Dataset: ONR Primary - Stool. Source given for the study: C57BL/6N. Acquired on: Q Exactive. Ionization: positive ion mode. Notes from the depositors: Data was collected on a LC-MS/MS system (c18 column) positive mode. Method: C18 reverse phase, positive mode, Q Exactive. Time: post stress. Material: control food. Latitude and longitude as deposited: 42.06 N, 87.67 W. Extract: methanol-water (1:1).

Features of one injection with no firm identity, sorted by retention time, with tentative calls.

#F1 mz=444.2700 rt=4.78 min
195.0991:100[C9H16NaO3+] 444.2723:87[C24H39NNaO5+ (precursor)] 272.1608:50[C15H23NNaO2+] 206.1902:40[C14H24N+] 146.0213:18[C6H5NNaO2+] 109.0282:15[C6H5O2+] 143.0338:9[C6H7O4+] 95.0855:7[C7H11+] 228.1704:6 272.1350:6 145.1016:6[C11H13+] 91.9686:5 148.0417:4 150.0577:4 69.0701:4[C5H9+] 356.1997:4 224.2356:4 80.0493:4[C5H6N+] 93.0697:4[C7H9+] 321.2369:4 105.0701:4 102.0313:4
ID: Best ion formula, uncertain: C24H39NNaO5+. Another ion of the same compound would help confirm this.

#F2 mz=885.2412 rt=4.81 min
343.0787:100[C16H16NaO7+] 177.0544:84[C10H9O3+] 199.0359:34[C10H8NaO3+] 145.0283:23[C9H5O2+] 169.0491:13[C8H9O4+] 109.0283:12[C6H5O2+] 329.0840:9[C12H18NaO9+] 149.0210:9[C6H6NaO3+] 70.0653:8 127.0389:7[C6H7O3+] 184.0730:7 344.0802:6 385.0868:6 259.0569:3 81.0335:3 178.0573:3
ID: [M+Na]+ of C40H46O21; a weak lead is COc1cc(C=CC(=O)OCC2OC(COC(C)=O)(OC3OC(COC(C)=O)C(O)C(OC(C)=O)C3OC(C)=O)C(OC(=O)C=Cc3ccc(O)c(OC)c3)C2O)ccc1O or something close to it. Class: Carboxylic acids and derivatives.
Candidates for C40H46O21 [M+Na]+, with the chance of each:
  COc1cc(C=CC(=O)OCC2OC(COC(C)=O)(OC3OC(COC(C)=O)C(OC(C)=O)C(O)C3OC(C)=O)C(OC(=O)C=Cc3ccc(O)c(OC)c3)C2O)ccc1O 0.30
  COc1cc(C=CC(=O)OCC2OC(COC(C)=O)(OC3OC(COC(C)=O)C(O)C(OC(C)=O)C3OC(C)=O)C(OC(=O)C=Cc3ccc(O)c(OC)c3)C2O)ccc1O 0.19
  COc1cc(C=CC(=O)OCC2OC(COC(C)=O)(OC3OC(COC(C)=O)C(OC(C)=O)C(OC(C)=O)C3O)C(OC(=O)C=Cc3ccc(O)c(OC)c3)C2O)ccc1O 0.12
  COc1cc(C=CC(=O)OCC2OC(CO)(OC3OC(COC(C)=O)C(OC(C)=O)C(OC(C)=O)C3OC(C)=O)C(OC(=O)C=Cc3ccc(O)c(OC)c3)C2O)ccc1O 0.06
  none of these 0.33

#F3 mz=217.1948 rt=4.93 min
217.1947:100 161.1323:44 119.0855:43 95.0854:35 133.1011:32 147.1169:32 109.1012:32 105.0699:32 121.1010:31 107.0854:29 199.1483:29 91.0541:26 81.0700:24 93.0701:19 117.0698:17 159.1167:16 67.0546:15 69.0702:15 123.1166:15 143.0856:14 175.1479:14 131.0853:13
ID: Possibly a dimer of the ion at 109.1012. Precursor loses C3H6 to 175.1479, C4H8 to 161.1323. Fragments with one fitting formula: 161.1323 C12H17+, 159.1167 C12H15+, 147.1169 C11H15+, 133.1011 C10H13+, 131.0853 C10H11+, 123.1166 C9H15+, 121.1010 C9H13+, 119.0855 C9H11+, 117.0698 C9H9+, 109.1012 C8H13+, 107.0854 C8H11+, 105.0699 C8H9+, 95.0854 C7H11+, 93.0701 C7H9+, 91.0541 C7H7+, 81.0700 C6H9+, 69.0702 C5H9+, 67.0546 C5H7+. Commonly read as 91.0541 (benzyl or tropylium), though other structures fit.

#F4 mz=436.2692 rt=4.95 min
124.0393:100[C6H6NO2+] 204.1747:58[C14H22N+] 267.2065:43 106.0287:35[C6H4NO+] 276.1953:33[C17H26NO2+] 418.2588:26[C24H36NO5+ (loss of H2O)] 97.1012:19[C7H13+] 339.2286:18 95.0854:17[C7H11+] 81.0700:16[C6H9+] 109.1009:14[C8H13+] 400.2483:13[C24H34NO4+ (loss of 2 H2O)] 147.1165:11[C11H15+] 125.0959:11[C8H13O+] 69.0701:11[C5H9+] 436.2680:11[C24H38NO6+ (precursor)] 189.1636:10[C14H21+] 93.0698:10[C7H9+] 107.0852:9[C8H11+] 277.2156:9[C18H29O2+] 159.1171:9[C12H15+] 121.1012:9[C9H13+]
ID: Best ion formula, uncertain: C24H38NO6+.

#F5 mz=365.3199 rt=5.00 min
365.3200:100[C27H41+ (precursor)] 95.0854:29[C7H11+] 109.1010:22[C8H13+] 149.1323:21[C11H17+] 161.1324:20[C12H17+] 159.1167:19[C12H15+] 189.1636:18[C14H21+] 81.0699:17[C6H9+] 121.1010:16[C9H13+] 201.1633:16[C15H21+] 107.0855:16[C8H11+] 147.1168:14[C11H15+] 133.1011:14[C10H13+] 215.1794:14[C16H23+] 187.1476:14[C14H19+] 173.1324:14[C13H17+] 119.0853:12[C9H11+] 163.1482:11[C12H19+] 227.1794:10[C17H23+] 123.1164:10[C9H15+] 135.1167:10[C10H15+] 175.1479:10[C13H19+]
ID: Best ion formula, uncertain: C27H41+.

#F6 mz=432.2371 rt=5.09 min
105.0698:100[C8H9+] 136.0616:40 121.0646:27[C8H9O+] 69.0338:6[C4H5O+] 147.0645:5[C6H11O4+] 129.0547:4[C6H9O3+] 93.0698:4 387.1810:3 106.0731:3
ID: Best ion formula, uncertain: C24H34NO6+.

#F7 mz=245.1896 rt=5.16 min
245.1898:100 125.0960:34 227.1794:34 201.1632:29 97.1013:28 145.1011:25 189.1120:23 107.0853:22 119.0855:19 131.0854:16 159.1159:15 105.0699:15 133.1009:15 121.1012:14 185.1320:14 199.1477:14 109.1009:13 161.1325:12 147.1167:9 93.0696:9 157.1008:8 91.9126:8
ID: Precursor loses H2O to 227.1794, C2H6O to 199.1477. Fragments with one fitting formula: 161.1325 C12H17+, 157.1008 C12H13+, 147.1167 C11H15+, 145.1011 C11H13+, 133.1009 C10H13+, 131.0854 C10H11+, 125.0960 C8H13O+, 121.1012 C9H13+, 119.0855 C9H11+, 109.1009 C8H13+, 107.0853 C8H11+, 105.0699 C8H9+, 97.1013 C7H13+, 93.0696 C7H9+.

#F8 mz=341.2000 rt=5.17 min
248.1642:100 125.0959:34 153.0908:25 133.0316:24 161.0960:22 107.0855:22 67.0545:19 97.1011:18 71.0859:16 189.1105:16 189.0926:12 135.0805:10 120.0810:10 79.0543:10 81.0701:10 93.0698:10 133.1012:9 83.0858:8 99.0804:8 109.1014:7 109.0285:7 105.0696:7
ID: Candidate ion formulas, none certain: C16H29N4O2S+, score 0.38. Fragments with one fitting formula: 135.0805 C9H11O+, 133.1012 C10H13+, 125.0959 C8H13O+, 120.0810 C8H10N+, 109.1014 C8H13+, 109.0285 C6H5O2+, 107.0855 C8H11+, 105.0696 C8H9+, 99.0804 C6H11O+, 97.1011 C7H13+, 93.0698 C7H9+, 83.0858 C6H11+, 81.0701 C6H9+, 79.0543 C6H7+, 71.0859 C5H11+, 67.0545 C5H7+.

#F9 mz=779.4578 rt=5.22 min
141.0181:100[C6H5O4+] 85.0284:85[C4H5O2+] 439.3552:79[C30H47O2+] 421.3464:62[C30H45O+] 83.0493:58[C5H7O+] 245.1889:54[C17H25O+] 95.0856:44[C7H11+] 109.1013:36[C8H13+] 111.0442:36[C6H7O2+] 149.1327:32[C11H17+] 71.0495:29[C4H7O+] 135.1168:28[C10H15+] 129.0547:27[C6H9O3+] 139.1118:27[C9H15O+] 219.1748:27[C15H23O+] 175.1481:25[C13H19+] 159.0293:24[C6H7O5+] 187.1488:24[C14H19+] 305.0867:23[C12H17O9+] 107.0855:22[C8H11+] 201.1641:15[C15H21+] 205.1589:14[C14H21O+]
ID: Likely formula C42H66O13 ([M+H]+, ion C42H67O13+). Class: Prenol lipids.

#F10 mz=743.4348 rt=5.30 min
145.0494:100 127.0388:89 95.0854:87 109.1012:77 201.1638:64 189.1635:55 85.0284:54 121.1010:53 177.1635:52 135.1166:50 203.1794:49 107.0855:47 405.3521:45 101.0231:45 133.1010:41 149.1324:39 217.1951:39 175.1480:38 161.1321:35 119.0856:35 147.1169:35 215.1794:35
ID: Candidate ion formulas, none certain: C42H63O11+, score 0.66. If right, neutral C42H62O11, [M+H]+. Under C42H63O11+: fragment formulas: 405.3521 C30H45+, 217.1951 C16H25+, 215.1794 C16H23+, 203.1794 C15H23+, 201.1638 C15H21+, 189.1635 C14H21+, 177.1635 C13H21+, 175.1480 C13H19+, 161.1321 C12H17+, 149.1324 C11H17+, 147.1169 C11H15+, 145.0494 C6H9O4+, 135.1166 C10H15+, 133.1010 C10H13+, 127.0388 C6H7O3+, 121.1010 C9H13+, 119.0856 C9H11+, 109.1012 C8H13+, 107.0855 C8H11+, 101.0231 C4H5O3+, 95.0854 C7H11+, 85.0284 C4H5O2+.

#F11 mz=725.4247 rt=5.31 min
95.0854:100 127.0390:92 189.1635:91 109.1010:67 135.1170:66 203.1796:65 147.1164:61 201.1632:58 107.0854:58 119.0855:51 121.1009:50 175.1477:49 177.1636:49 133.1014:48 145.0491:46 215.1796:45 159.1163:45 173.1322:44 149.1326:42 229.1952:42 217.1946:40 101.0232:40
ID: Candidate ion formulas, none certain: C42H61O10+, score 0.77. If right, neutral C42H60O10, [M+H]+. Under C42H61O10+: assigned ions: 229.1952 C17H25+, 217.1946 C16H25+, 215.1796 C16H23+, 203.1796 C15H23+, 201.1632 C15H21+, 189.1635 C14H21+, 177.1636 C13H21+, 175.1477 C13H19+, 173.1322 C13H17+, 159.1163 C12H15+, 149.1326 C11H17+, 147.1164 C11H15+, 145.0491 C6H9O4+, 135.1170 C10H15+, 133.1014 C10H13+, 127.0390 C6H7O3+, 121.1009 C9H13+, 119.0855 C9H11+, 109.1010 C8H13+, 107.0854 C8H11+, 101.0232 C4H5O3+, 95.0854 C7H11+.

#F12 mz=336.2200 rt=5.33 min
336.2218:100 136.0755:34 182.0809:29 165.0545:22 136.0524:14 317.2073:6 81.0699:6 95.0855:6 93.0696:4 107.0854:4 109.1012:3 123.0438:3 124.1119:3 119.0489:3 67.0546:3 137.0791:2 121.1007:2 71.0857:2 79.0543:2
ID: Candidate ion formulas, none certain: C16H34NO4S+, score 0.87. If right, neutral C16H33NO4S, [M+H]+. Under C16H34NO4S+: main product ions: 136.0755 C8H10NO+, 124.1119 C8H14N+, 123.0438 C7H7O2+, 121.1007 C9H13+, 119.0489 C8H7O+, 109.1012 C8H13+, 107.0854 C8H11+, 95.0855 C7H11+, 93.0696 C7H9+, 81.0699 C6H9+, 79.0543 C6H7+, 71.0857 C5H11+, 67.0546 C5H7+.

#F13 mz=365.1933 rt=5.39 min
365.1923:100[C18H30NaO6+ (precursor)] 95.0854:15[C7H11+] 107.0857:12[C8H11+] 81.0699:11[C6H9+] 121.1012:10[C9H13+] 159.1167:10[C12H15+] 196.1325:10 133.1009:9[C10H13+] 109.1010:9[C8H13+] 147.1165:8[C11H15+] 189.1632:8[C14H21+] 119.0853:7[C9H11+] 161.1322:7[C12H17+] 93.0696:7[C7H9+] 215.1796:7[C16H23+] 203.0524:7[C6H12NaO6+] 135.1171:7[C10H15+] 173.1324:7[C13H17+] 149.1321:7[C11H17+] 177.1638:4[C13H21+] 227.1799:4[C17H23+] 201.1636:4[C15H21+]
ID: Likely formula C18H30O6 ([M+Na]+, ion C18H30NaO6+). This scan alone may not settle the call.

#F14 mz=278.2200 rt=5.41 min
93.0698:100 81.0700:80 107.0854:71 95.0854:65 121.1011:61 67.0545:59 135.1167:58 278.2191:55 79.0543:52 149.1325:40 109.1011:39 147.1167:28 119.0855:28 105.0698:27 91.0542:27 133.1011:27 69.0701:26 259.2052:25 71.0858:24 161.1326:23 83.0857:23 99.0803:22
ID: Fragments with one fitting formula: 109.1011 C8H13+, 99.0803 C6H11O+, 95.0854 C7H11+, 83.0857 C6H11+, 81.0700 C6H9+, 71.0858 C5H11+, 69.0701 C5H9+, 67.0545 C5H7+.

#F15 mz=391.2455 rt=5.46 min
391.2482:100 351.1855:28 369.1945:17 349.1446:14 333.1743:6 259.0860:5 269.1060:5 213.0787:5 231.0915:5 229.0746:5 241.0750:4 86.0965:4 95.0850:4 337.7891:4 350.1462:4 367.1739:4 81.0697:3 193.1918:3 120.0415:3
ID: Fragments with one fitting formula: 95.0850 C7H11+, 86.0965 C5H12N+, 81.0697 C6H9+. Commonly read as 86.0965 (leucine or isoleucine immonium), though other structures fit.

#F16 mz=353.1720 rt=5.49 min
353.1714:100[C20H26NaO4+ (precursor)] 95.0854:37[C7H11+] 81.0700:37[C6H9+] 67.0545:32[C5H7+] 93.0698:28[C7H9+] 260.2081:28 121.1009:28[C9H13+] 107.0853:26[C8H11+] 147.1164:23[C11H15+] 109.1011:23[C8H13+] 79.0543:21[C6H7+] 135.1167:21[C10H15+] 119.0854:19[C9H11+] 149.1324:18[C11H17+] 148.1200:18 261.2205:16 105.0699:15[C8H9+] 91.0545:10[C7H7+] 99.0806:9[C6H11O+] 131.0857:9[C10H11+] 136.1200:8 69.0701:8[C5H9+]
ID: Likely formula C20H26O4 ([M+Na]+, ion C20H26NaO4+).

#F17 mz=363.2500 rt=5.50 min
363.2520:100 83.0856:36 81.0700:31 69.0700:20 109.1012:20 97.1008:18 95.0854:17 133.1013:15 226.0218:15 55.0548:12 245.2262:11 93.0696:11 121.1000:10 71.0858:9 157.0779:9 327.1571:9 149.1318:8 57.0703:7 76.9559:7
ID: Candidate ion formulas, none certain: C20H34F3O2+, score 0.23; C20H36NaO4+, score 0.15. Fragments with one fitting formula: 149.1318 C11H17+, 133.1013 C10H13+, 109.1012 C8H13+, 97.1008 C7H13+, 95.0854 C7H11+, 93.0696 C7H9+, 83.0856 C6H11+, 81.0700 C6H9+, 71.0858 C5H11+, 69.0700 C5H9+, 57.0703 C4H9+, 55.0548 C4H7+.

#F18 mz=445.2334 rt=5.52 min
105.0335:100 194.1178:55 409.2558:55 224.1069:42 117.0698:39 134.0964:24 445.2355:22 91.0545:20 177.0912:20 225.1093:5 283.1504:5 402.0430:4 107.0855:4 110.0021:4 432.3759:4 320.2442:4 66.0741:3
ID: Precursor loses HCl to 409.2558. Fragments with one fitting formula: 134.0964 C9H12N+, 117.0698 C9H9+, 91.0545 C7H7+. Commonly read as 91.0545 (benzyl or tropylium), though other structures fit.

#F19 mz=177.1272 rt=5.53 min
177.1273:100[C12H17O+ (precursor)] 145.0284:27 159.1168:27[C12H15+ (loss of H2O)] 93.0699:24[C7H9+ (loss of C5H8O)] 121.1011:18[C9H13+ (loss of C3H4O)] 81.0700:15[C6H9+ (loss of C6H8O)] 133.1012:14[C10H13+ (loss of C2H4O)] 107.0855:12[C8H11+ (loss of C4H6O)] 117.0335:11 79.0543:10[C6H7+ (loss of C6H10O)] 149.1327:10[C11H17+ (loss of CO)] 131.0854:10[C10H11+ (loss of C2H6O)] 135.1168:9[C10H15+ (loss of C2H2O)] 67.0545:9[C5H7+] 117.0697:9[C9H9+ (loss of C3H8O)] 95.0855:9[C7H11+ (loss of C5H6O)] 91.0542:9[C7H7+ (loss of C5H10O)] 105.0698:7[C8H9+ (loss of C4H8O)] 149.0597:7 135.0809:5[C9H11O+ (loss of C3H6)] 69.0701:4[C5H9+] 121.0646:4[C8H9O+ (loss of C4H8)]
ID: The ion is C12H17O+.

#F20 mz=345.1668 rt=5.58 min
345.1675:100[C18H26NaO5+ (precursor)] 193.1218:11[C12H17O2+] 153.0909:9[C9H13O2+] 95.0856:4[C7H11+] 107.0855:4[C8H11+] 83.0855:4[C6H11+] 81.0699:3[C6H9+] 109.1010:3[C8H13+] 91.9103:3 147.1166:3[C11H15+] 264.1804:3 119.0854:2[C9H11+] 109.0651:2[C7H9O+] 140.0700:2 105.0699:2[C8H9+] 72.0893:2 99.0447:2[C5H7O2+]
ID: Best ion formula, uncertain: C18H26NaO5+.
Candidates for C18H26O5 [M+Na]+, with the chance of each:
  Zeranol, CC1CCCC(O)CCCCCc2cc(O)cc(O)c2C(=O)O1 0.09
  CC=CC=CC(O)=C1C(=O)C2(C)C(OCC)CC1C(C)(O)C2O 0.04
  none of these 0.87

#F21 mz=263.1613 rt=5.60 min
263.1615:100[C14H24NaO3+ (precursor)] 81.0699:66[C6H9+] 95.0854:58[C7H11+] 93.0697:57[C7H9+] 121.1009:44[C9H13+] 67.0546:41[C5H7+] 107.0854:37[C8H11+] 109.1011:34[C8H13+] 79.0542:27[C6H7+] 105.0698:26[C8H9+] 135.1164:25[C10H15+] 133.1011:25[C10H13+] 147.1168:22[C11H15+] 119.0853:22[C9H11+] 71.0858:13[C5H11+] 57.0703:13[C4H9+] 245.1901:12 161.1322:12[C12H17+] 199.0640:11 217.0747:11 131.0853:11[C10H11+] 149.1323:11[C11H17+]
ID: Best ion formula, uncertain: C14H24NaO3+.

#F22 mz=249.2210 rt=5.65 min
249.2208:100[C17H29O+ (precursor)] 194.0811:62 95.0855:46[C7H11+] 81.0700:40[C6H9+] 67.0545:30[C5H7+] 137.0961:27[C9H13O+] 93.0699:27[C7H9+] 107.0855:24[C8H11+] 109.1011:24[C8H13+] 133.1010:20[C10H13+] 121.1010:18[C9H13+] 119.0858:18[C9H11+] 147.1166:18[C11H15+] 231.2109:16[C17H27+ (loss of H2O)] 55.0547:16[C4H7+] 79.0543:15[C6H7+] 161.1324:15[C12H17+ (loss of C5H12O)] 123.1166:14[C9H15+] 177.0539:14 69.0702:13[C5H9+] 83.0855:12[C6H11+] 97.0647:11[C6H9O+]
ID: The ion is C17H29O+.
